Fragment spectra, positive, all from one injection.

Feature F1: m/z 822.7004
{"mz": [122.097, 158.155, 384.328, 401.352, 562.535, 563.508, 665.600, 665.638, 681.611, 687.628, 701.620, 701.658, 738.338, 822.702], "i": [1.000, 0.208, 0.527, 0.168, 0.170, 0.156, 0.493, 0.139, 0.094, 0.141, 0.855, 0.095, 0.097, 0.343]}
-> Small ions: 158.155 C9H20NO+, 122.097 C8H12N+. RT 13.0 min.

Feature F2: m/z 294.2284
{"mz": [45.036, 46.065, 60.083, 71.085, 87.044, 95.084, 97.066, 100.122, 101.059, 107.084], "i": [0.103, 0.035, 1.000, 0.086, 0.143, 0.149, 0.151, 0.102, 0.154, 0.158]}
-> Small ions: 87.044 C4H7O2+. RT 13.1 min.

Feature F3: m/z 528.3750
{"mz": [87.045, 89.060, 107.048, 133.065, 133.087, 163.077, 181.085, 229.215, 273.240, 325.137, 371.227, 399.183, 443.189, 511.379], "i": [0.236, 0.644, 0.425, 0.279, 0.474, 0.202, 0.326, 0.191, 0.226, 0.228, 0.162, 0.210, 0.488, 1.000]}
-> Small ions: 133.087 C6H13O3+, 89.060 C4H9O2+, 87.045 C4H7O2+. Possible markers: 133.087 (polyethylene glycol unit), 89.060 (polyethylene glycol unit). RT 13.2 min.

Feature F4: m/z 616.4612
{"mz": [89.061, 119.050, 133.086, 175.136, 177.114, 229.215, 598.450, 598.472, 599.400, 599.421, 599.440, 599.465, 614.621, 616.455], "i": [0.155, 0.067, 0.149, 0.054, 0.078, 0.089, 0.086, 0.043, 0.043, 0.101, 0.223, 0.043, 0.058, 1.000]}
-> Losses from the precursor: H2O to 598.450. Small ions: 89.061 C4H9O2+. Possible markers: 89.061 (polyethylene glycol unit). RT 13.2 min.

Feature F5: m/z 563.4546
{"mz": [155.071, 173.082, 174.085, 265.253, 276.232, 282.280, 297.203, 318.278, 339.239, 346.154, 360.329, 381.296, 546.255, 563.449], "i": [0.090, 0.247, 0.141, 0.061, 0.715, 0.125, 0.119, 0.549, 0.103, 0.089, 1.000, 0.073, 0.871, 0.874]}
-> Small ions: 155.071 C8H11O3+. RT 13.3 min.

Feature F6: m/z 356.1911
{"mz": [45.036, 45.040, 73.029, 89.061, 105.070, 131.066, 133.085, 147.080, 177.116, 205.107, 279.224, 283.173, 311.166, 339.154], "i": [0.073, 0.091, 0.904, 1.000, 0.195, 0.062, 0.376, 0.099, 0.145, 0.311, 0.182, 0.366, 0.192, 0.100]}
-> Ion formula probably C14H30NO9+. Estimated probability 0.51. RT 13.4 min.
Structure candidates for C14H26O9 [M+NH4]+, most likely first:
  O=COCCOCCOCCOCCOCCOCCOC=O (in silico), p=0.09
  O=C(O)CCOCCOCCOCCOCCOCCC(=O)O, p=0.04
  none of these, p=0.87
Annotated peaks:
  73.029 C3H5O2+
  89.061 C4H9O2+
  105.070 C8H9+
  133.085 C6H13O3+
  177.116 C11H15NO+•
  205.107 C9H17O5+

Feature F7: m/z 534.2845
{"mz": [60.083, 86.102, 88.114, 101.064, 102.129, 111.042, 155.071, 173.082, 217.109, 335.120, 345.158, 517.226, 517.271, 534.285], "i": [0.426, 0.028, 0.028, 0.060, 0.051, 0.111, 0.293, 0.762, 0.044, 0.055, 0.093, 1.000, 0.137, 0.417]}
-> Small ions: 155.071 C8H11O3+, 102.129 C6H16N+. RT 13.4 min.

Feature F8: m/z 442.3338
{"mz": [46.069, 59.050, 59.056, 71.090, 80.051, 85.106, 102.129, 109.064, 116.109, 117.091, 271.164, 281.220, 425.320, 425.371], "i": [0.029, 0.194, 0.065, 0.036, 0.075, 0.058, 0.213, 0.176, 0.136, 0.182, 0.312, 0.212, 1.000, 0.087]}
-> Small ions: 117.091 C6H13O2+, 59.050 C3H7O+. RT 13.4 min.

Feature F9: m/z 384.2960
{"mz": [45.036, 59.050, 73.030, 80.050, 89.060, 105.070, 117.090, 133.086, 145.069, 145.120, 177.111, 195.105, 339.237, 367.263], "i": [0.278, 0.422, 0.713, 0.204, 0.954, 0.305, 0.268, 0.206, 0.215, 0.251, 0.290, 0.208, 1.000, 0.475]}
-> Ion formula probably C18H42NO7+. RT 13.5 min.

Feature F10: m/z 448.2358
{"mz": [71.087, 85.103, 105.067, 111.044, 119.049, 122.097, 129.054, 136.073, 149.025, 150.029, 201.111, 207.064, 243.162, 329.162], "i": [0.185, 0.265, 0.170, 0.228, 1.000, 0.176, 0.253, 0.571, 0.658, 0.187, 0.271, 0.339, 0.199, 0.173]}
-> Small ions: 122.097 C8H12N+. RT 13.7 min.

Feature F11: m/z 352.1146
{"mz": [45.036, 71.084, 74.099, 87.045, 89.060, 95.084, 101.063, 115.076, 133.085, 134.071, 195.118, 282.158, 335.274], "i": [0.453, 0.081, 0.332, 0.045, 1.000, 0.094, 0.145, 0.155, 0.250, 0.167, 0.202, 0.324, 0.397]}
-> Small ions: 134.071 C7H8N3+, 89.060 C4H9O2+. Possible markers: 89.060 (polyethylene glycol unit). RT 14.0 min.

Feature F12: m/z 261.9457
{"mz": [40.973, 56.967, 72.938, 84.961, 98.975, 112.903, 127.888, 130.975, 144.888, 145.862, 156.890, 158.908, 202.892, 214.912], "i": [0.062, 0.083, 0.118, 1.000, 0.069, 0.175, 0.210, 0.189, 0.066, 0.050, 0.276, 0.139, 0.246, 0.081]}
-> Reads as inorganic or metal-containing ion. Estimated probability 0.80. RT 14.2 min.

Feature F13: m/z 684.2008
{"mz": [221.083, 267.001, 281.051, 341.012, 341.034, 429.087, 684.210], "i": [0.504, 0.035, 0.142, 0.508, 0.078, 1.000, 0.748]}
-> Reads as siloxane background ion. Estimated probability 0.95. RT 15.5 min.

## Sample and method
Source given for the study: unidentified soil organisms
Instrument: TripleTOF 5600
Sample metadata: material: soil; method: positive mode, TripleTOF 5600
Title: Nitrogen deposition soil samples
